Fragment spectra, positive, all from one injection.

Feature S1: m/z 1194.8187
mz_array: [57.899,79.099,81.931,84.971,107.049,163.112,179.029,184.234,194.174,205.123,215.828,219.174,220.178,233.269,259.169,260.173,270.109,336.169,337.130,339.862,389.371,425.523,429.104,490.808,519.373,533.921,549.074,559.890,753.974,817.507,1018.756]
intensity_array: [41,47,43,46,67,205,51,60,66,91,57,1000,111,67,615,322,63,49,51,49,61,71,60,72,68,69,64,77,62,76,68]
Tentatively Antioxidant 1010, CC(C)(C)c1cc(CCC(=O)OCC(COC(=O)CCc2cc(C(C)(C)C)c(O)c(C(C)(C)C)c2)(COC(=O)CCc2cc(C(C)(C)C)c(O)c(C(C)(C)C)c2)COC(=O)CCc2cc(C(C)(C)C)c(O)c(C(C)(C)C)c2)cc(C(C)(C)C)c1O (C73H108O12, [M+NH4]+). Likely class: Carboxylic acids and derivatives. Observed at 6.6 min.
Assigned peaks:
- 1018.756 C59H104NO12+
- 817.507 C53H69O7+
- 429.104 C18H21O12+
- 259.169 C17H23O2+
- 219.174 C15H23O+
- 205.123 C13H17O2+
- 163.112 C11H15O+
- 107.049 C7H7O+
Ranked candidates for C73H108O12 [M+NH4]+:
- Antioxidant 1010, CC(C)(C)c1cc(CCC(=O)OCC(COC(=O)CCc2cc(C(C)(C)C)c(O)c(C(C)(C)C)c2)(COC(=O)CCc2cc(C(C)(C)C)c(O)c(C(C)(C)C)c2)COC(=O)CCc2cc(C(C)(C)C)c(O)c(C(C)(C)C)c2)cc(C(C)(C)C)c1O, p=0.56
- CC(C)Cc1cc(CCC(=O)OCC(COC(=O)CCc2cc(CC(C)C)c(O)c(CC(C)C)c2)(COC(=O)CCc2cc(CC(C)C)c(O)c(CC(C)C)c2)COC(=O)CCc2cc(CC(C)C)c(O)c(CC(C)C)c2)cc(CC(C)C)c1O, p=0.03
- something else, p=0.41

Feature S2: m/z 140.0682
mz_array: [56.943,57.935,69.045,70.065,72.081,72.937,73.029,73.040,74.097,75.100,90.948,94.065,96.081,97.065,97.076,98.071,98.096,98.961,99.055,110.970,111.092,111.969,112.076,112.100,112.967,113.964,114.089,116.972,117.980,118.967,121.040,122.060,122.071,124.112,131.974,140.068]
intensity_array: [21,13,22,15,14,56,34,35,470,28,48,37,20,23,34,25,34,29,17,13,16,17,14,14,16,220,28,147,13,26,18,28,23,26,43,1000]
Small ions: 98.071 C4H8N3+, 73.040 C2H5N2O+, 73.029 C3H5O2+. Observed at 6.6 min.

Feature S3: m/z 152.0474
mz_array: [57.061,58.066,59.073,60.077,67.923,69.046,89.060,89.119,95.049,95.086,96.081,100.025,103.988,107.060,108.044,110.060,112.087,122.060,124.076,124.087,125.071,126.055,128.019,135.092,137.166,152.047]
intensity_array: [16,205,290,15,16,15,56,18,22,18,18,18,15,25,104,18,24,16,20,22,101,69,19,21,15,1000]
Likely formula C6H11NO ([M+K]+, ion C6H11KNO+). Another ion of the same compound would help confirm this. Observed at 6.6 min.
Assigned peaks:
- 152.047 precursor
- 96.081 C6H10N+ (HKO lost)
- 95.049 C6H7O+ (H4KN lost)
- 58.066 C3H8N+ (C3H3KO lost)

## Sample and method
Organism: Homo sapiens
Acquired on: Q Exactive
Material: human milk
